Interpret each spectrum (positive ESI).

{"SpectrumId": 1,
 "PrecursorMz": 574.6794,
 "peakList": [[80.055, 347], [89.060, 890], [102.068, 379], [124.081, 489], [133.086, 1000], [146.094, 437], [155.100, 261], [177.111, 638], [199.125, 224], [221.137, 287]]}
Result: By mass alone: 89.060 C4H9O2+. RT 4.3 min.

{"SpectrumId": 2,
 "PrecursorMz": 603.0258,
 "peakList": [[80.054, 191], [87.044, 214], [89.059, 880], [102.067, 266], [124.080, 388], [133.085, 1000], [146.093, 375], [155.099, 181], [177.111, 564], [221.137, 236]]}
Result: By mass alone: 89.059 C4H9O2+, 87.044 C4H7O2+. RT 4.3 min.

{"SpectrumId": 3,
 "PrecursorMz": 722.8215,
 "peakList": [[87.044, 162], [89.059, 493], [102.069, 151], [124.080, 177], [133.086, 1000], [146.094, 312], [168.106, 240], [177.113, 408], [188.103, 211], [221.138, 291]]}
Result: By mass alone: 89.059 C4H9O2+, 87.044 C4H7O2+. RT 4.3 min.

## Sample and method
Organism: Homo sapiens
MS platform: impact
Material: feces
Time: day 2
Extract: ethanol-water (9:1)
Method: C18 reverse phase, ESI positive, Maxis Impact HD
Clinical group: healthy
Project: Malawi Legume Study
Tags: Stool, metabolomics
MassIVE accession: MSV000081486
